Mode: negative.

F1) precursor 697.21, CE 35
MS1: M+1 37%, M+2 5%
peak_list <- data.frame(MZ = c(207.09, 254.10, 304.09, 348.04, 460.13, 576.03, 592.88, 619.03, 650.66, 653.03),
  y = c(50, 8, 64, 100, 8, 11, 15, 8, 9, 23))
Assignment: Likely Ampicillin, CC1(C)SC2C(NC(=O)C(N)c3ccccc3)C(=O)N2C1C(=O)O or a close isomer (C16H19N3O4S, [2M-H]-). Another ion of the same compound would help confirm this. (p = 0.72). Elutes at 4.4 min.

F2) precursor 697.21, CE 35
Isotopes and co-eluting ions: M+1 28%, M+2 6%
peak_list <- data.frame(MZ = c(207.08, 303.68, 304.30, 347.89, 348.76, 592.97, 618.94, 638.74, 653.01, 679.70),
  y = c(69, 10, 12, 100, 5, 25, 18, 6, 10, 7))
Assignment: Tentative composition C32H37N6O8S2-. Another ion of the same compound would help confirm this. Elutes at 4.7 min.

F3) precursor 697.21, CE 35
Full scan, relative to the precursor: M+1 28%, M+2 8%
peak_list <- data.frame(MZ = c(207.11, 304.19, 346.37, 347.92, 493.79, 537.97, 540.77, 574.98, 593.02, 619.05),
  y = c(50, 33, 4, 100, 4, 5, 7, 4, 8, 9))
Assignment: [2M-H]- of C16H19N3O4S; a weak lead is Ampicillin, CC1(C)SC2C(NC(=O)C(N)c3ccccc3)C(=O)N2C1C(=O)O or something close to it. Another ion of the same compound would help confirm this. (p = 0.61). Elutes at 4.5 min.

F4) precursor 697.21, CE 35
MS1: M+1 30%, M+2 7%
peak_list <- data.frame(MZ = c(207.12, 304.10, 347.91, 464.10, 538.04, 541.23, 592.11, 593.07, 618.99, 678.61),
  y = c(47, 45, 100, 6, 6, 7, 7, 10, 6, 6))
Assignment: Tentative composition C32H37N6O8S2-. Another ion of the same compound would help confirm this. Elutes at 4.6 min.

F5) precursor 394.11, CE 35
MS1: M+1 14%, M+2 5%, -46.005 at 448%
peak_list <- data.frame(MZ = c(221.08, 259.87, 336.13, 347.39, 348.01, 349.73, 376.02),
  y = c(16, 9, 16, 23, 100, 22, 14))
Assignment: Tentative composition C17H20N3O6S-. Another ion of the same compound would help confirm this. Elutes at 4.7 min.

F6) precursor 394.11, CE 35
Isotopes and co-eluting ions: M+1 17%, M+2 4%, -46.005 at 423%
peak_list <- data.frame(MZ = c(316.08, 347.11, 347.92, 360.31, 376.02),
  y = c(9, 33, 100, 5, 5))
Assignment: Tentative composition C17H20N3O6S-. Another ion of the same compound would help confirm this. Elutes at 4.6 min.

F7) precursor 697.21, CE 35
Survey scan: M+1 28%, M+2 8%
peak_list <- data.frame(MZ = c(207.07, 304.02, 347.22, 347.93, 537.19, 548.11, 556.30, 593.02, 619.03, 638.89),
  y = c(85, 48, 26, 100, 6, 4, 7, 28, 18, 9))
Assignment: [2M-H]- of C16H19N3O4S; a weak lead is Ampicillin, CC1(C)SC2C(NC(=O)C(N)c3ccccc3)C(=O)N2C1C(=O)O or something close to it. Another ion of the same compound would help confirm this. (p = 0.60). Elutes at 4.5 min.

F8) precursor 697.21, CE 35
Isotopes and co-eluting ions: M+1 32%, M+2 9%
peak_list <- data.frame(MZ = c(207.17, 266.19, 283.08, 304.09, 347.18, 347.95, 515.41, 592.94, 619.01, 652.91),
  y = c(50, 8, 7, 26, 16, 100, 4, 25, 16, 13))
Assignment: Likely Ampicillin, CC1(C)SC2C(NC(=O)C(N)c3ccccc3)C(=O)N2C1C(=O)O or a close isomer (C16H19N3O4S, [2M-H]-). Another ion of the same compound would help confirm this. (p = 0.71). Elutes at 4.6 min.

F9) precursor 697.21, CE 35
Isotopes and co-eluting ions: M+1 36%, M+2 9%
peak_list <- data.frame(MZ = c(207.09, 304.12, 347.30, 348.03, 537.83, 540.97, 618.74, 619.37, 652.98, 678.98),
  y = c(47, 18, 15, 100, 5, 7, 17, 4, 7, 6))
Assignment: [2M-H]- of C16H19N3O4S; a weak lead is Ampicillin, CC1(C)SC2C(NC(=O)C(N)c3ccccc3)C(=O)N2C1C(=O)O or something close to it. Another ion of the same compound would help confirm this. (p = 0.68). Elutes at 4.6 min.

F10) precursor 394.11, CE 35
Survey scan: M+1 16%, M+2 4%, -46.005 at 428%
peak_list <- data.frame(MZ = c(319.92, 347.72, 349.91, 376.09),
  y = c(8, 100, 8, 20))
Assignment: Tentative composition C17H20N3O6S-. Another ion of the same compound would help confirm this. Elutes at 4.6 min.

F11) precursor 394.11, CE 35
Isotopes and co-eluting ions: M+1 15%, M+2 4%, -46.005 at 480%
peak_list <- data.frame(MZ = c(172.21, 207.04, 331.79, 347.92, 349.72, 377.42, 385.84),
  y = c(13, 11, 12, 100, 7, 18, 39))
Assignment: Tentative composition C17H20N3O6S-. Another ion of the same compound would help confirm this. Elutes at 4.5 min.

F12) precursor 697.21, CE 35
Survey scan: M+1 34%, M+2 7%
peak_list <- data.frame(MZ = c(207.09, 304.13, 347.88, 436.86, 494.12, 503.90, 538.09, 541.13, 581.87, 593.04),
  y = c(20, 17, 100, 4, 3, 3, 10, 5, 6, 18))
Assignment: Tentative composition C32H37N6O8S2-. Another ion of the same compound would help confirm this. Elutes at 4.5 min.

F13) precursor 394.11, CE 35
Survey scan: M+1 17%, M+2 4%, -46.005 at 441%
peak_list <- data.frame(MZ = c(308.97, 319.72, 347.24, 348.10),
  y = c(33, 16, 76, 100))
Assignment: Tentative composition C17H20N3O6S-. Another ion of the same compound would help confirm this. Elutes at 4.6 min.

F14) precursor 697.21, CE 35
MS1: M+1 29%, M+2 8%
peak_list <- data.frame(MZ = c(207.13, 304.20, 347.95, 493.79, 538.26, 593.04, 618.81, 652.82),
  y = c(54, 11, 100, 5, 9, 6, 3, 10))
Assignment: [2M-H]- of C16H19N3O4S; a weak lead is Ampicillin, CC1(C)SC2C(NC(=O)C(N)c3ccccc3)C(=O)N2C1C(=O)O or something close to it. Another ion of the same compound would help confirm this. (p = 0.59). Elutes at 4.4 min.

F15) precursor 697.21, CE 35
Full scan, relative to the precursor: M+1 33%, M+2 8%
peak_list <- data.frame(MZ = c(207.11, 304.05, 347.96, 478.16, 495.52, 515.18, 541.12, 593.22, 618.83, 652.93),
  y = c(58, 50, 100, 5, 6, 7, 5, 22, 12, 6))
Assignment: [2M-H]- of C16H19N3O4S; a weak lead is Ampicillin, CC1(C)SC2C(NC(=O)C(N)c3ccccc3)C(=O)N2C1C(=O)O or something close to it. Another ion of the same compound would help confirm this. (p = 0.70). Elutes at 4.6 min.

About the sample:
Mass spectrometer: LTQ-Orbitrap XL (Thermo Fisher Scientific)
Run details: a blank or control run
Study: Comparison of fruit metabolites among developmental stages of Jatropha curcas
